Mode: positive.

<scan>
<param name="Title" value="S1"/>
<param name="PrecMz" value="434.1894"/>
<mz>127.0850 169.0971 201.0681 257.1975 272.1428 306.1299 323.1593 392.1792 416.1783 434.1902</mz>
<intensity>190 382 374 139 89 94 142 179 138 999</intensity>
<annotation>"C6H11N2O+" "C8H13N2O2+" "" "" "" "C12H24N3O2S2+" "" "" "C17H30N5O3S2+ loss of H2O" "precursor"</annotation>
</scan>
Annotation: C17H32N5O4S2+; most likely C17H31N5O4S2 as [M+H]+. No structure assigned. This scan alone may not settle the call. Eluted at 0.4 min.

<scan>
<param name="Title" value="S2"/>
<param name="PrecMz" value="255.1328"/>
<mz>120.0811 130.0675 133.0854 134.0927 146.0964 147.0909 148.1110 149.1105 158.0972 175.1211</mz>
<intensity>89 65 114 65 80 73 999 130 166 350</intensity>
<annotation>"C8H10N+" "" "C6H13O3+" "" "C10H12N+" "C9H11N2+" "C10H14N+" "" "" "C11H15N2+ loss of CH4O4"</annotation>
</scan>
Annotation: C12H19N2O4+; most likely C12H18N2O4 as [M+H]+. No structure assigned. Eluted at 0.7 min.
Chance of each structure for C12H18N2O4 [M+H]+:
pyrraline, NC(CCCCn1c(C=O)ccc1CO)C(=O)O, p=0.30
not listed, p=0.70

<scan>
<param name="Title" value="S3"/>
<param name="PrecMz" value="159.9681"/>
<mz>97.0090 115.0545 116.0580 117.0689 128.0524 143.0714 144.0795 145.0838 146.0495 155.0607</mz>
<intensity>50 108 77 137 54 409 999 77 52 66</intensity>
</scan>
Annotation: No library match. Formula: undetermined. Eluted at 1.2 min.

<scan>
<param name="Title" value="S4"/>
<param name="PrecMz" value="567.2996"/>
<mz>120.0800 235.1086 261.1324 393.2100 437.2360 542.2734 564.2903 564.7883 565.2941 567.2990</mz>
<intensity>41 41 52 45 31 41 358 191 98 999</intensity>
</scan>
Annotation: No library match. Formula: undetermined. Fragments with one fitting formula: 120.0800 C8H10N+. Eluted at 3.7 min.

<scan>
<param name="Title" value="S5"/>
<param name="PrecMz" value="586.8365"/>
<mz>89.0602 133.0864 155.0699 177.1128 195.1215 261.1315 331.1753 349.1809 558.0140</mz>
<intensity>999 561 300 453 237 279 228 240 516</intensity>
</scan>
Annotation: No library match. Formula: undetermined. Fragments with one fitting formula: 155.0699 C8H11O3+, 89.0602 C4H9O2+. Eluted at 3.8 min.

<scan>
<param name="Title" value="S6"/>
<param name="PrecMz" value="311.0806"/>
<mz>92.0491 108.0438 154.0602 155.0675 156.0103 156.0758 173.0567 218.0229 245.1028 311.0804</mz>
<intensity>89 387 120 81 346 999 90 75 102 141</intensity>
<annotation>"C6H6N+ (piece *c1ccc(N)cc1)" "C6H6NO+" "C6H8N3O2+ (piece *Nc1cc(OC)nc(OC)n1)" "" "C6H6NO2S+ (piece *S(=O)(=O)c1ccc(N)cc1)" "C6H10N3O2+ (piece *Nc1cc(OC)nc(OC)n1)" "" "C6H8N3O4S+ (piece *S(=O)(=O)Nc1cc(OC)nc(OC)n1)" "C12H13N4O2+ loss of H2O2S" "precursor"</annotation>
</scan>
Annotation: Likely Sulfadimethoxine, COc1cc(NS(=O)(=O)c2ccc(N)cc2)nc(OC)n1 (C12H14N4O4S, [M+H]+). Eluted at 3.8 min.
Chance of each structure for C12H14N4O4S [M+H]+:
Sulfadimethoxine, COc1cc(NS(=O)(=O)c2ccc(N)cc2)nc(OC)n1, p=0.79
sulphamoprine, COc1cc(OC)nc(NS(=O)(=O)c2ccc(N)cc2)n1, p=0.09
Sulfadoxine, COc1ncnc(NS(=O)(=O)c2ccc(N)cc2)c1OC, p=0.05
not listed, p=0.07

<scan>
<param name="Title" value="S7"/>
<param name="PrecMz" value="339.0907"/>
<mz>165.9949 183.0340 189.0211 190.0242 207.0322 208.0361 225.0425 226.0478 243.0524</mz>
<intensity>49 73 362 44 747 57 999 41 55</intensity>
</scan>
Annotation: Reads as siloxane background ion. Eluted at 3.9 min.

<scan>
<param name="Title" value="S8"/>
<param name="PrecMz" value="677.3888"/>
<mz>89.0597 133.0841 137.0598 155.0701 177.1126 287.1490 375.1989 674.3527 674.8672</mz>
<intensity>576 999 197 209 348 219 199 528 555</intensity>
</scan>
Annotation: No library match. Formula: undetermined. Fragments with one fitting formula: 155.0701 C8H11O3+, 89.0597 C4H9O2+. Eluted at 3.9 min.

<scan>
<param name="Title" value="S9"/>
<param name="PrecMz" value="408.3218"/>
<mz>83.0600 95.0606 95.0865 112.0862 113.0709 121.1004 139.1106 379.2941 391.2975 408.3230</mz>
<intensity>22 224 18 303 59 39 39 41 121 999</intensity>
<annotation>"C4H7N2+" "C5H7N2+" "" "C5H10N3+" "C5H9N2O+" "C9H13+" "C9H15O+" "C22H39N2O3+ loss of CH3N" "" "precursor"</annotation>
</scan>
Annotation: C23H42N3O3+; most likely C23H41N3O3 as [M+H]+. No structure assigned. Eluted at 4.2 min.
Chance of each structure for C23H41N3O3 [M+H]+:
O=C(O)CCCCCCCCCCCCCCCCC(=O)NCCc1cnc[nH]1 (in silico), p=0.11
CCCCCCCCCCCCCCCCC(=O)NC(Cc1ncc[nH]1)C(=O)O, p=0.09
2-(heptadecanoylamino)-3-(1H-imidazol-5-yl)propanoic acid, CCCCCCCCCCCCCCCCC(=O)NC(Cc1cnc[nH]1)C(=O)O (in silico), p=0.03
not listed, p=0.77

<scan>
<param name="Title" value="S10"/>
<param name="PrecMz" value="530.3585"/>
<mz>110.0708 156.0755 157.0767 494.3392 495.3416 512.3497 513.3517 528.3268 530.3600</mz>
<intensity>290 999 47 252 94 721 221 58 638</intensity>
<annotation>"C5H8N3+" "C6H10N3O2+" "" "" "" "" "" "" "precursor"</annotation>
</scan>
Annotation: [M+H]+ of C30H47N3O5; probably His-DCA, CC(CCC(=O)NC(Cc1cnc[nH]1)C(=O)O)C1CCC2C3CCC4CC(O)CCC4(C)C3CC(O)C12C or a near isomer. Eluted at 4.6 min.

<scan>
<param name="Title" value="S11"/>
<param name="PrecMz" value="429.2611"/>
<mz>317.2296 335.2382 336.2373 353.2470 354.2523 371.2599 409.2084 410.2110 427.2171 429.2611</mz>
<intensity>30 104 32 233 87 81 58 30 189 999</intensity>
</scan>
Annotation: [M+Na]+ of C24H38O5; best candidate, uncertain: 7-Ketodeoxycholic acid, CC(CCC(=O)O)C1CCC2C3C(=O)CC4CC(O)CCC4(C)C3CC(O)C12C. Eluted at 4.9 min.

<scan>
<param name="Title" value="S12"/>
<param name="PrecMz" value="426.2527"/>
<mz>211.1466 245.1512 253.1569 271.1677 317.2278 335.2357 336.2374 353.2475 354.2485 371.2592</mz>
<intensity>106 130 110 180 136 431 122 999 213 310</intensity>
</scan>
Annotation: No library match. Formula: undetermined. Eluted at 4.9 min.

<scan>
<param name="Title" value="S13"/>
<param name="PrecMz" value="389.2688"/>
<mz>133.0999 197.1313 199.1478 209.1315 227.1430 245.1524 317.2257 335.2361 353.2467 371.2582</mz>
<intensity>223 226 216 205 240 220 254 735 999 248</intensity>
<annotation>"C10H13+" "C15H17+" "C15H19+" "C16H17+" "C16H19O+" "C16H21O2+" "C24H29+ loss of H8O4" "C24H31O+ loss of 3 H2O" "C24H33O2+ loss of 2 H2O" "C24H35O3+ loss of H2O"</annotation>
</scan>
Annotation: Likely 7-Ketodeoxycholic acid, CC(CCC(=O)O)C1CCC2C3C(=O)CC4CC(O)CCC4(C)C3CC(O)C12C (C24H38O5, [M+H-H2O]+). Eluted at 4.9 min.
Chance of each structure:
7-Ketodeoxycholic acid, CC(CCC(=O)O)C1CCC2C3C(=O)CC4CC(O)CCC4(C)C3CC(O)C12C as [M+H-H2O]+, p=0.74
9(11),(5beta)-Cholenic acid-3alpha-ol-12-one, CC(CCC(=O)O)C1CCC2C3CCC4CC(O)CCC4(C)C3=CC(=O)C12C as [M+H]+, p=0.04
not listed, p=0.22

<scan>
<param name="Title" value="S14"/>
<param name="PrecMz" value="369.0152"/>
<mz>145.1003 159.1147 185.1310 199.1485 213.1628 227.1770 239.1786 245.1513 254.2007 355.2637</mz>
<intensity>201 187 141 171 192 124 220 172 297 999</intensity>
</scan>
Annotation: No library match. Formula: undetermined. Fragments with one fitting formula: 145.1003 C11H13+. Eluted at 5.2 min.

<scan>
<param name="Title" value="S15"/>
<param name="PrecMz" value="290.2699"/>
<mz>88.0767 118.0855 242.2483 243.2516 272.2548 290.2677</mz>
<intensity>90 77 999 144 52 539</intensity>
<annotation>"" "C5H12NO2+" "C15H32NO+ loss of CH4O2" "" "" "precursor"</annotation>
</scan>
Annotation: C16H36NO3+; most likely C16H35NO3 as [M+H]+. No structure assigned. Eluted at 5.3 min.
Chance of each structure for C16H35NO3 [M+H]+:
N,N-bis(2-hydroxyethyl)dodecan-1-amine oxide, CCCCCCCCCCCC[N+]([O-])(CCO)CCO, p=0.46
not listed, p=0.54

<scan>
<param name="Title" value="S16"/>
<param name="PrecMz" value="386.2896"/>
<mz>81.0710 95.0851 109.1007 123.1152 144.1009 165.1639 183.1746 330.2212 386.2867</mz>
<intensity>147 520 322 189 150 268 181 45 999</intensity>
<annotation>"" "C7H11+" "C8H13+" "C9H15+" "C7H14NO2+" "C12H21+" "C12H23O+" "" "precursor"</annotation>
</scan>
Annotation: C21H40NO5+; most likely C21H39NO5 as [M+H]+. No structure assigned. Eluted at 5.4 min.

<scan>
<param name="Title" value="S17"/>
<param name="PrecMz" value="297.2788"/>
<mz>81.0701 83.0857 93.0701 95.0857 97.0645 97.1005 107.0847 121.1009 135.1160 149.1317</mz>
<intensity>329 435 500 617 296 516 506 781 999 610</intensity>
<annotation>"C6H9+" "C6H11+" "C7H9+" "C7H11+" "C6H9O+" "C7H13+" "C8H11+" "C9H13+" "C10H15+" "C11H17+"</annotation>
</scan>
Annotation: C19H37O2+; most likely C19H36O2 as [M+H]+. No structure assigned. Eluted at 8.1 min.

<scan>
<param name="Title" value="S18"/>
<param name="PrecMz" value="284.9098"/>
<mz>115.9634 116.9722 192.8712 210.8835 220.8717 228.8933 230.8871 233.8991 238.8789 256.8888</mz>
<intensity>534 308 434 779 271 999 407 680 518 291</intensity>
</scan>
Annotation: Reads as inorganic or metal-containing ion. Eluted at 11.1 min.

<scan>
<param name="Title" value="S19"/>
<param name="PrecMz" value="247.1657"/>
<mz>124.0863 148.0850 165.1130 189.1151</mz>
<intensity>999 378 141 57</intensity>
<annotation>"C6H10N3+" "C8H10N3+ loss of C4H9N3" "C8H13N4+ loss of C4H6N2" ""</annotation>
</scan>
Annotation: Tentative composition C12H19N6+. Eluted at 12.2 min.

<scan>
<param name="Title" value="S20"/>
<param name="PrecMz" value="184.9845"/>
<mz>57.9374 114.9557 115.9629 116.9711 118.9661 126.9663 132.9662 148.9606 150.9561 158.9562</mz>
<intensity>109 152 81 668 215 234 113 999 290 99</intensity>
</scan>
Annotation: Reads as inorganic or metal-containing ion. Eluted at 12.2 min.

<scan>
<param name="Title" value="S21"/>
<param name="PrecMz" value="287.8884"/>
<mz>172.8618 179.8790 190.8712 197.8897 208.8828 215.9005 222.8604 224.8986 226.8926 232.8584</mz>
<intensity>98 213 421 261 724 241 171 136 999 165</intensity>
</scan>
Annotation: Reads as inorganic or metal-containing ion. Eluted at 12.4 min.

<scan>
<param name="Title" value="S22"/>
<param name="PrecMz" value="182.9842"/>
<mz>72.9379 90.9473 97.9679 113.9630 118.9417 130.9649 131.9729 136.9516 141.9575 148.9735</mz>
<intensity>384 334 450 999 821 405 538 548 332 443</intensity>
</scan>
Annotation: Reads as inorganic or metal-containing ion. Eluted at 12.4 min.

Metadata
Organism: Homo sapiens
Mass spectrometer: impact
Sample metadata: material: feces; clinical group: Crohn's disease; treatment: surgery (ileocolonic resection or colectomy)
Project: SEED Grants - IBD Fecal
Tags: GNPS, IBD, Fecal, Metabolomics
